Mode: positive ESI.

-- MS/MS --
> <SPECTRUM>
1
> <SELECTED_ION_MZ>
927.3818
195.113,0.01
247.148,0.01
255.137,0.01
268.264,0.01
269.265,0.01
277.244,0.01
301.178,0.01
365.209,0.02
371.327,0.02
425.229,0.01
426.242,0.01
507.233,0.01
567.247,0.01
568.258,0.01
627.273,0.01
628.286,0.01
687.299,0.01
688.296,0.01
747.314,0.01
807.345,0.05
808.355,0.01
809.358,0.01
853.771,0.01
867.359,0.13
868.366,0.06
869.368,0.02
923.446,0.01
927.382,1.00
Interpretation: Mass differences fit C2H4O2 to 867.359, C6H12O6 to 747.314. It comes off at 4.0 min.

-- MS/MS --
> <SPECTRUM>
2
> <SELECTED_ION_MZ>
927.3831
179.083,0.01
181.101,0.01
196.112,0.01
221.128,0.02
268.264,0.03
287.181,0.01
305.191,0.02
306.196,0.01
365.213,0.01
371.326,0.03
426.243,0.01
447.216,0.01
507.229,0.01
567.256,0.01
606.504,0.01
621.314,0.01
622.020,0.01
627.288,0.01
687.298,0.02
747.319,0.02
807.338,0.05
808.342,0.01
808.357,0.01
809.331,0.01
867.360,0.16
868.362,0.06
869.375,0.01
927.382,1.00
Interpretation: Mass differences fit C2H4O2 to 867.360, C6H12O6 to 747.319. It comes off at 4.0 min.

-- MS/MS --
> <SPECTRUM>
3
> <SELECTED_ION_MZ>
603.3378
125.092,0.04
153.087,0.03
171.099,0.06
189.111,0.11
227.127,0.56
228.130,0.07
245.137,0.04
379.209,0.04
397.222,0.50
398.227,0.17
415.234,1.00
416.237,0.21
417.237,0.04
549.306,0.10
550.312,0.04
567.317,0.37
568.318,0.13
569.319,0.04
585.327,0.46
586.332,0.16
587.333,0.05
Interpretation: Mass differences fit H2O to 585.327, 2 H2O to 567.317. Fragments: 415.234 C21H35O8+, 397.222 C21H33O7+, 227.127 C12H19O4+. Best ion formula, uncertain: C30H51O12+. It comes off at 4.0 min.

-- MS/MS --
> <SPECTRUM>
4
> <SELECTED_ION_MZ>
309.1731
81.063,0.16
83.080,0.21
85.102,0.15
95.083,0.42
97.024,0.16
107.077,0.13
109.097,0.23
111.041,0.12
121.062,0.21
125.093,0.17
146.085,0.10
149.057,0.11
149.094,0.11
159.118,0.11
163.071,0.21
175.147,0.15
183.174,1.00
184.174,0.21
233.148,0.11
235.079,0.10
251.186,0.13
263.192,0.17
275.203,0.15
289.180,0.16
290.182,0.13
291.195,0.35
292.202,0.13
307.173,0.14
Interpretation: By mass alone: 85.102 C6H13+. It comes off at 4.0 min.

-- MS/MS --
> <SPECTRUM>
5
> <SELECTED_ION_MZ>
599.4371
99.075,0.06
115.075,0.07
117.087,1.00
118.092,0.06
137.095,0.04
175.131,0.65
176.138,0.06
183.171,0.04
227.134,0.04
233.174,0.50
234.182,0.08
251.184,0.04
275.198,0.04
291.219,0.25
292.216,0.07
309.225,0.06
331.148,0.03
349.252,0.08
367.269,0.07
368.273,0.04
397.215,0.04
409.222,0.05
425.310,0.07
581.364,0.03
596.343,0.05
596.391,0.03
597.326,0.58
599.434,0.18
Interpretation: Assigned ions: 425.310 C21H45O8+, 233.174 C12H25O4+, 175.131 C9H19O3+. Composition C30H63O11+; not identified further. It comes off at 3.9 min.

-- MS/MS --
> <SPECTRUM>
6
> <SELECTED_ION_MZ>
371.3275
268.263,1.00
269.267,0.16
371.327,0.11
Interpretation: Best ion formula, uncertain: C21H43N2O3+. (p = 0.77). It comes off at 4.0 min.

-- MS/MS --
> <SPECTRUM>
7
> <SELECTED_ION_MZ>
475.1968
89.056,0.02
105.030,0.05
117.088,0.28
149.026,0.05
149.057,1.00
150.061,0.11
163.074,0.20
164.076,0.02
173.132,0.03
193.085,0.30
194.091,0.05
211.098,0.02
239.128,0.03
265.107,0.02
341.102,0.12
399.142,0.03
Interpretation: Best ion formula, uncertain: C25H31O9+. This scan alone may not settle the call. Some main peaks are unassigned, so the spectrum may be mixed. It comes off at 4.0 min.

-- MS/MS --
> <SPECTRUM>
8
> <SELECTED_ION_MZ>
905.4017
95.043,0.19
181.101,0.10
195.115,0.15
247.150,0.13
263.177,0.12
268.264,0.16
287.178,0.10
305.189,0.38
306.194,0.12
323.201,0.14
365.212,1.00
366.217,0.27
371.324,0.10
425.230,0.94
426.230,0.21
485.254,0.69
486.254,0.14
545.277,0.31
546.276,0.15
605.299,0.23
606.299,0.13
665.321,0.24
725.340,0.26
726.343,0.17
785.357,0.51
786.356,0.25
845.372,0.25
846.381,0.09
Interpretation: Mass differences fit C2H4O2 to 845.372, C6H12O6 to 725.340. It comes off at 4.0 min.

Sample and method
Species: Homo sapiens
Mass spectrometer: maXis
Clinical group: healthy
Material: skin
Project: DrugMetabolism
